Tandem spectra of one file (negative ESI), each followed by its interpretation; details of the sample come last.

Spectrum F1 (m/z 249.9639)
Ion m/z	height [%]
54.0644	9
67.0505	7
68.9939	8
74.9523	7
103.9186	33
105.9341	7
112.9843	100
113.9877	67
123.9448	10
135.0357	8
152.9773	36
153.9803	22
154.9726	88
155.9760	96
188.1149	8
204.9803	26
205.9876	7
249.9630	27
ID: Reads as inorganic or metal-containing ion. The spectrum may be mixed. It comes off at 27.6 min. Collision energy 21.5.

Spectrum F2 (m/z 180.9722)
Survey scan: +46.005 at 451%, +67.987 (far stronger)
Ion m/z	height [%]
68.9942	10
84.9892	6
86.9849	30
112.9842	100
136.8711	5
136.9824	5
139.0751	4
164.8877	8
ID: Reads as inorganic or metal-containing ion. It comes off at 27.6 min. Collision energy 21.5.

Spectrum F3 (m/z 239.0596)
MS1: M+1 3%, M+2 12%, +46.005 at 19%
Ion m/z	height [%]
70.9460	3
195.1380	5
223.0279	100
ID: Tentative formulas, best first: C8H15O6S- (52% of fragment height); C11H12ClN2O2- (52% of fragment height). The first would be C8H16O6S as [M-H]-. It comes off at 27.5 min. Collision energy 21.5.

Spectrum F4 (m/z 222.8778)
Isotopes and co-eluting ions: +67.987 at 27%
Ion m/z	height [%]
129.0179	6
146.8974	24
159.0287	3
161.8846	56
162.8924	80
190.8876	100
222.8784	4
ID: Reads as inorganic or metal-containing ion. It comes off at 27.5 min. Collision energy 21.5.

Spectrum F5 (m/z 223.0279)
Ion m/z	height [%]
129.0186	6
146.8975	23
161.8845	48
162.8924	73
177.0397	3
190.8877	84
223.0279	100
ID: Reads as inorganic or metal-containing ion. The spectrum may be mixed. It comes off at 27.5 min. Collision energy 21.5.

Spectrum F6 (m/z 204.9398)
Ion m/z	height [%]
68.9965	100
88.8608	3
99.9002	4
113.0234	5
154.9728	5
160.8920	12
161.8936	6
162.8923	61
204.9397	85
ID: Reads as inorganic or metal-containing ion. It comes off at 27.6 min. Collision energy 21.5.

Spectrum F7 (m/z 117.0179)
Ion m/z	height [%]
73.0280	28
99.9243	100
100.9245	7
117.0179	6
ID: Reads as inorganic or metal-containing ion. The spectrum may be mixed. It comes off at 27.7 min. Collision energy 21.5.

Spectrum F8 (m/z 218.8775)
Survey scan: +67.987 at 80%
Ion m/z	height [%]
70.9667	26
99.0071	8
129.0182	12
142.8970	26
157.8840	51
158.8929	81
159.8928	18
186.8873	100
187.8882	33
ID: Reads as inorganic or metal-containing ion. It comes off at 27.7 min. Collision energy 21.5.

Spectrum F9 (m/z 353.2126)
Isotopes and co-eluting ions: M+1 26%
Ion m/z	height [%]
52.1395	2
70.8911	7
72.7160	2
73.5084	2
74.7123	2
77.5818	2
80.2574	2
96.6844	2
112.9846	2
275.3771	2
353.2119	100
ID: Ion formula probably C23H29O3-. This scan alone may not settle the call. It comes off at 27.6 min. Collision energy 21.5.

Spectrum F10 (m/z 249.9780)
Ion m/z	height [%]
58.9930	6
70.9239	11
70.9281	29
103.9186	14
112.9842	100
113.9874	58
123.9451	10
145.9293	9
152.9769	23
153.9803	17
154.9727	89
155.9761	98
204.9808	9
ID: Reads as inorganic or metal-containing ion. The spectrum may be mixed. It comes off at 27.6 min. Collision energy 21.5.

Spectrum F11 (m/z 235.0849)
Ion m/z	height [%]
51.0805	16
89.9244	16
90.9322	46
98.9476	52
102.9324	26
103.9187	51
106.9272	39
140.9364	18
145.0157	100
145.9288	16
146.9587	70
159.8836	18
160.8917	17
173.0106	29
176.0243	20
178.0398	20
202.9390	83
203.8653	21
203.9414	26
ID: Reads as inorganic or metal-containing ion. This scan alone may not settle the call. It comes off at 27.6 min. Collision energy 21.5.

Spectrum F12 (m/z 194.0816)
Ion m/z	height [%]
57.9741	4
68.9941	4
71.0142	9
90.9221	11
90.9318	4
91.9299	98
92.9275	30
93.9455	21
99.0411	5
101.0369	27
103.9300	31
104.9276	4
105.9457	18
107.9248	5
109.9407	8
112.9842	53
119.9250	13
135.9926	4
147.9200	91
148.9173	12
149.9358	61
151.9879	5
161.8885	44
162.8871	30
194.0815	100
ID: Reads as inorganic or metal-containing ion. The spectrum may be mixed. It comes off at 27.5 min. Collision energy 21.5.

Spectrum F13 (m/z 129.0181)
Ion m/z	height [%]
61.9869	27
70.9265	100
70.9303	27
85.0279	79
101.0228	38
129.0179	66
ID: Reads as inorganic or metal-containing ion. This scan alone may not settle the call. The spectrum may be mixed. It comes off at 27.5 min. Collision energy 21.5.

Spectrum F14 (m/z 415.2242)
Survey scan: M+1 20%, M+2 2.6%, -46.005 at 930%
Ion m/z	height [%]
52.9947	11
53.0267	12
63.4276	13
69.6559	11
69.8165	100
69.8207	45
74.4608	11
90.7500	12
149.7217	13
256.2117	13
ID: Ion formula probably C23H31N2O5-. This ion alone may not settle the call. Some main peaks are unassigned, so the spectrum may be mixed. It comes off at 27.6 min. Collision energy 21.5.

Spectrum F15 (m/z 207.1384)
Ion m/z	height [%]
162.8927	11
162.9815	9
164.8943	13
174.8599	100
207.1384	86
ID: Ion formula C13H19O2-; adduct and structure open. May be an in-source fragment. Some main peaks are unassigned, so the spectrum may be mixed. The spectrum may be mixed. It comes off at 27.7 min. Collision energy 21.5.

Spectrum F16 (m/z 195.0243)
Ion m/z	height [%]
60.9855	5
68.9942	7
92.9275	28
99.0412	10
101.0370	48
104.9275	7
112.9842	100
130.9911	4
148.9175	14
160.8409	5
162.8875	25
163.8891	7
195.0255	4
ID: Reads as inorganic or metal-containing ion. The spectrum may be mixed. It comes off at 27.6 min. Collision energy 21.5.

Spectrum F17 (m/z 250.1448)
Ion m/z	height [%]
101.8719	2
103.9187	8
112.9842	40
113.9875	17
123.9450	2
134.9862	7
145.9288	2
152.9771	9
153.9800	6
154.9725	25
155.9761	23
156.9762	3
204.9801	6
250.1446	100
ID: Reads as inorganic or metal-containing ion. The spectrum may be mixed. It comes off at 27.6 min. Collision energy 21.5.

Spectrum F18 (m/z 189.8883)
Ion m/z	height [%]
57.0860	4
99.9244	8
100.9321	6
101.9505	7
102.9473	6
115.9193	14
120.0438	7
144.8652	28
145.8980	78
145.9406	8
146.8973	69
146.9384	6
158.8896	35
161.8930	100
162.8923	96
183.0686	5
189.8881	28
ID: Reads as inorganic or metal-containing ion. It comes off at 27.5 min. Collision energy 21.5.

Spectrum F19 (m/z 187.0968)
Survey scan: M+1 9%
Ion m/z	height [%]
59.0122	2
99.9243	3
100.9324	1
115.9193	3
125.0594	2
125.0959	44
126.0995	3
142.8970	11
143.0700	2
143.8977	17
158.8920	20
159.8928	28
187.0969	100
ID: Reads as inorganic or metal-containing ion. This scan alone may not settle the call. It comes off at 27.6 min. Collision energy 21.5.

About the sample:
Species: Solanum lycopersicum
MS platform: Thermo Q Exactive Plus Orbitrap
Preparation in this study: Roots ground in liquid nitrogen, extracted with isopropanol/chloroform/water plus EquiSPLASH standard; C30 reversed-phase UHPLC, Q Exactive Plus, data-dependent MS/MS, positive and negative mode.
Sample metadata: extract: isopropanol/chloroform/methanol lipid extraction; treatment: hypoxia (48 h waterlogging); strain: Moneymaker; material: roots; method: C30 reversed phase, negative mode
Data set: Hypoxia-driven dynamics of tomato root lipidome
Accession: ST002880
